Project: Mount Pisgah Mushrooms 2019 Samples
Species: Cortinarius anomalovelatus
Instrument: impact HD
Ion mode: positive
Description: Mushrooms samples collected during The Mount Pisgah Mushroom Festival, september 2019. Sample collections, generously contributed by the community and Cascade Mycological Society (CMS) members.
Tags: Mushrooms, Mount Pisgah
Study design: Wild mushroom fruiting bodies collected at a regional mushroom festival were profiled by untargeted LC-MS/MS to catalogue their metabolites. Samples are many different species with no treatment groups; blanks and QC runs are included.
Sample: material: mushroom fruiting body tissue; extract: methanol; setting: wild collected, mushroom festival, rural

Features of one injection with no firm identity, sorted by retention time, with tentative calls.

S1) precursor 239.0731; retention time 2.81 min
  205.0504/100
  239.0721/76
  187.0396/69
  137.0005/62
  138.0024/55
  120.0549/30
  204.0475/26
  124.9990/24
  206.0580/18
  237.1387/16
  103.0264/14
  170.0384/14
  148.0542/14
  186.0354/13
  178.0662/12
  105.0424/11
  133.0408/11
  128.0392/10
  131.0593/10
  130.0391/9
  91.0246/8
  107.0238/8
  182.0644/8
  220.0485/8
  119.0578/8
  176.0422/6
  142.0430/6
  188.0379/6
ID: No confident formula. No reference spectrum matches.

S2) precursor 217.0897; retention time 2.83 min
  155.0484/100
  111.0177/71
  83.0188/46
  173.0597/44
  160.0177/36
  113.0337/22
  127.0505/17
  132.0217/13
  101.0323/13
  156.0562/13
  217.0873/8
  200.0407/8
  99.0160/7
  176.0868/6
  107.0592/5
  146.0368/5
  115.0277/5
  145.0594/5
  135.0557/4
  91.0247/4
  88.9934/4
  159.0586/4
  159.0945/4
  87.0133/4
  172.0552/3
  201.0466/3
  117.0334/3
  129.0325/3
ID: No confident formula. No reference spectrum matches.

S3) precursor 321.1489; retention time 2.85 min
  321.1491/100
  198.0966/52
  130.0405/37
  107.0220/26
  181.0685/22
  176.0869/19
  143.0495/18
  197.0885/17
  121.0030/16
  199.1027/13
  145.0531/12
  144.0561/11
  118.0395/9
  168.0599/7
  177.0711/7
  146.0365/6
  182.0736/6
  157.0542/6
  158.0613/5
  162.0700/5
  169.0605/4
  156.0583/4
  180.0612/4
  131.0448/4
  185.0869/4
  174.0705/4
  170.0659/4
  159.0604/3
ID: Low-mass fragments fit 118.0395 C6H4N3+. No confident formula. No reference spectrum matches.

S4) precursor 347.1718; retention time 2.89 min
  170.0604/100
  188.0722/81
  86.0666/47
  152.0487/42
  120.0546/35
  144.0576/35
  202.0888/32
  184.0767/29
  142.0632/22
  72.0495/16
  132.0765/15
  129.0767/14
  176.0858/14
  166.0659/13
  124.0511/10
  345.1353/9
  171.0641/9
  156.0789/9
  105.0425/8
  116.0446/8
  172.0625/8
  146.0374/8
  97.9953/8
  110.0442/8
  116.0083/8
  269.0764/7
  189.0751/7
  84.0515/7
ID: Low-mass fragments fit 166.0659 C12H8N+. No confident formula. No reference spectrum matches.

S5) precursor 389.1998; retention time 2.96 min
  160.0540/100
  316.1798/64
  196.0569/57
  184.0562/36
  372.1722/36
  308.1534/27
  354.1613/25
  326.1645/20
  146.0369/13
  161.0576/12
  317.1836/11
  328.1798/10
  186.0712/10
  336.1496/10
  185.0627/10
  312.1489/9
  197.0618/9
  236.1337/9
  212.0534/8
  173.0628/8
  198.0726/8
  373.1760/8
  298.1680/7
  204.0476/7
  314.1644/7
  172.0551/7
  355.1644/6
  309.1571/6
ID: Precursor loses NH3 to 372.1722, H2O + NH3 to 354.1613. No confident formula. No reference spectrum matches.

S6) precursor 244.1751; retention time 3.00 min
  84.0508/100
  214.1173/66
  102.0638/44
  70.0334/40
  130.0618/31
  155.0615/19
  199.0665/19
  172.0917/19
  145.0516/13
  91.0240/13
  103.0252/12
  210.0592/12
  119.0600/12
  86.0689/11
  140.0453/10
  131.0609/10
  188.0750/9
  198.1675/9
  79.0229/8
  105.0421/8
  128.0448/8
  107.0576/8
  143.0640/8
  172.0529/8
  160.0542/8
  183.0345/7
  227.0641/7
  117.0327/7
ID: No confident formula. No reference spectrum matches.

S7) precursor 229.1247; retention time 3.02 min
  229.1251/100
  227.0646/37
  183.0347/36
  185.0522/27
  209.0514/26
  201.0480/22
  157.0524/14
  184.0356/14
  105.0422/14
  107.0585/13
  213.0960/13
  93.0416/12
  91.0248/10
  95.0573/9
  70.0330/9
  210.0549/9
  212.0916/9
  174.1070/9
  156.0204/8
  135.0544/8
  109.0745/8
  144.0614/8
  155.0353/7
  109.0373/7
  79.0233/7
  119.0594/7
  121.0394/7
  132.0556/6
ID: No confident formula. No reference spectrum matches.

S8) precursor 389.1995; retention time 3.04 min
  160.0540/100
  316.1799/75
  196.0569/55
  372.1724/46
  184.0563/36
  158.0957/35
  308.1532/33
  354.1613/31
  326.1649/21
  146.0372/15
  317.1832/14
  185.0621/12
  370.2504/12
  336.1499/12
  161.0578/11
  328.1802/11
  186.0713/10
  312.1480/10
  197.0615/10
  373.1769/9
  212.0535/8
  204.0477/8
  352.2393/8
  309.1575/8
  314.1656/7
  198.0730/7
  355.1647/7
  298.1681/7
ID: Precursor loses NH3 to 372.1724, H2O + NH3 to 354.1613. Low-mass fragments fit 158.0957 C11H12N+. No confident formula. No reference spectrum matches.

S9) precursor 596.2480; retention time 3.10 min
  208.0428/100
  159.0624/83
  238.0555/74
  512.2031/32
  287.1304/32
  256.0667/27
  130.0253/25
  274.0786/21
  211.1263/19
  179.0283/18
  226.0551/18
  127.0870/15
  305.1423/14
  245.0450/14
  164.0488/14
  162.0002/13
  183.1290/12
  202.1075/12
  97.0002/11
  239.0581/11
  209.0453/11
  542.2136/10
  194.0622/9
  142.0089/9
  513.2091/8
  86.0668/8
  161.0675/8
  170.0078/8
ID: Low-mass fragments fit 170.0078 C6H4NO5+, 127.0870 C6H11N2O+. No confident formula. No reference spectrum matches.

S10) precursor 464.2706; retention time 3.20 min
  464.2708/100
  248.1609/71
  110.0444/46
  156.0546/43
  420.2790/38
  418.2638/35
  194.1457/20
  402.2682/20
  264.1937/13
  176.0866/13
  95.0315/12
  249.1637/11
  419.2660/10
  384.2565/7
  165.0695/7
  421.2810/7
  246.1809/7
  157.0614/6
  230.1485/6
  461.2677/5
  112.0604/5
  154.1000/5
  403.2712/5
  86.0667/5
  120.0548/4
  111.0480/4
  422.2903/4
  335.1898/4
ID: Precursor loses CO2 to 420.2790, CH2O2 to 418.2638. Low-mass fragments fit 120.0548 C6H6N3+. No confident formula. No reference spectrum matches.

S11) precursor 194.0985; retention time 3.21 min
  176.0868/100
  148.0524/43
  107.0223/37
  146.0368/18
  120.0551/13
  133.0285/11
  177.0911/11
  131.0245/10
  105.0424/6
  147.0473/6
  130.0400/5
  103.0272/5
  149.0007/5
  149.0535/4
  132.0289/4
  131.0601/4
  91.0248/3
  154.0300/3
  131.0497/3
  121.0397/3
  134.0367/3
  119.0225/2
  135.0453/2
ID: Precursor loses H2O to 176.0868. No confident formula. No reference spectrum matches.

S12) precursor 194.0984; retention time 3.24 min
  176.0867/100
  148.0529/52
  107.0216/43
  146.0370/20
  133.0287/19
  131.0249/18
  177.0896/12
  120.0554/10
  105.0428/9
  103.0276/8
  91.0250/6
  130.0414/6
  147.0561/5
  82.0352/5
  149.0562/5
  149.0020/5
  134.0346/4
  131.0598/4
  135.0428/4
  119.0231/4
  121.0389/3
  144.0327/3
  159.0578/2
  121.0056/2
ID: Precursor loses H2O to 176.0867. No confident formula. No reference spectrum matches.

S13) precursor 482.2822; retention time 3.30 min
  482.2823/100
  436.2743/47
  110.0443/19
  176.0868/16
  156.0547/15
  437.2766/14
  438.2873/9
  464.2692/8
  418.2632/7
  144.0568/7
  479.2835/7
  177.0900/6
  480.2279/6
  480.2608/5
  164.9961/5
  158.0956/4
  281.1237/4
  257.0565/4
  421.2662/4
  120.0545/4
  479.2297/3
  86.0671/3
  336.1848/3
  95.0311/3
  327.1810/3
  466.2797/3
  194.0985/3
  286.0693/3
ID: Precursor loses H2O to 464.2692, CH2O2 to 436.2743, CH2O2 + H2O to 418.2632. Low-mass fragments fit 158.0956 C11H12N+. No confident formula. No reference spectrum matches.

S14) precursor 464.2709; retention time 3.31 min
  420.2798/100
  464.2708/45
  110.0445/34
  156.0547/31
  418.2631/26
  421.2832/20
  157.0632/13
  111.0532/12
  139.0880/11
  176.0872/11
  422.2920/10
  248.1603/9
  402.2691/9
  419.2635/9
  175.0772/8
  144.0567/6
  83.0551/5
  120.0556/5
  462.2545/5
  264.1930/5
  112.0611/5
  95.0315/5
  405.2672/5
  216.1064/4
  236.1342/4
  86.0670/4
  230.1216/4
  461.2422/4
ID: Precursor loses CO2 to 420.2798, CH2O2 to 418.2631. No confident formula. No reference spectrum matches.

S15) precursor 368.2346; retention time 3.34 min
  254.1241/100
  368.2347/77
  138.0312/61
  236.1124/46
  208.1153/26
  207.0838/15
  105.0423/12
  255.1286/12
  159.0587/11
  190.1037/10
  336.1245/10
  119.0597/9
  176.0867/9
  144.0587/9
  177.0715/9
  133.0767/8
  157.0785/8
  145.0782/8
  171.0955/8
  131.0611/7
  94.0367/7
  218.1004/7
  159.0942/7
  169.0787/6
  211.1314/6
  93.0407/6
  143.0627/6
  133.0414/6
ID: Low-mass fragments fit 119.0597 C7H7N2+. No confident formula. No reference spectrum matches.

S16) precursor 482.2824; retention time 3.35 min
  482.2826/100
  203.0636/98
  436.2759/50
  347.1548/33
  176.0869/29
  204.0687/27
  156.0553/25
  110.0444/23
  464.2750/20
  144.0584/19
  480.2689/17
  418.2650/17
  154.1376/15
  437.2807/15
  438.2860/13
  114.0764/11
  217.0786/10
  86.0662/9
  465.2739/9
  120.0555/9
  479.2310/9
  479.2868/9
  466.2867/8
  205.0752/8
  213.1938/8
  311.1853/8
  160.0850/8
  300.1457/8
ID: Precursor loses CH2O2 to 436.2759, CH2O2 + H2O to 418.2650. Low-mass fragments fit 156.0553 C9H6N3+, 120.0555 C6H6N3+. No confident formula. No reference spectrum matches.

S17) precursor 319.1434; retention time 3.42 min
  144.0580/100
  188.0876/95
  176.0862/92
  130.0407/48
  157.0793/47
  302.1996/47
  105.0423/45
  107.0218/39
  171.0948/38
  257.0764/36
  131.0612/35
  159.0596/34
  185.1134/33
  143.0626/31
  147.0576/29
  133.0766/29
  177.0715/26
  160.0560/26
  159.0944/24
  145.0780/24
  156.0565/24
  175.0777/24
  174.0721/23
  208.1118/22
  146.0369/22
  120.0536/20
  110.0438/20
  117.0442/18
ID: Low-mass fragments fit 117.0442 C7H5N2+. No confident formula. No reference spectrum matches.

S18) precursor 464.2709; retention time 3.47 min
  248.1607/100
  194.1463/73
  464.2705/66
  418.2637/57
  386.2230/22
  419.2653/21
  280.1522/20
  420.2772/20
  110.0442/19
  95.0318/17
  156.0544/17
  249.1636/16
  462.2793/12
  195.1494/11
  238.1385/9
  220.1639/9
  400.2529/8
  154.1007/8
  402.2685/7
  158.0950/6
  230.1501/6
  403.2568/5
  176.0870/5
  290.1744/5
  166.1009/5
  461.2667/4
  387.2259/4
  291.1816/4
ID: Precursor loses CH2O2 to 418.2637, C6H6 to 386.2230. No confident formula. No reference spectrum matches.

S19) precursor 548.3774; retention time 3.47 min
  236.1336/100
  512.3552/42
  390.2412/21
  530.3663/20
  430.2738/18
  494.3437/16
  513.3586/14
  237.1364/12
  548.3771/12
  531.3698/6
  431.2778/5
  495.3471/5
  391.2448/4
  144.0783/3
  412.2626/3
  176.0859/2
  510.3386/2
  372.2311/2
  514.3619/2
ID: Precursor loses H2O to 530.3663, 2 H2O to 512.3552, 3 H2O to 494.3437. No confident formula. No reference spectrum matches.
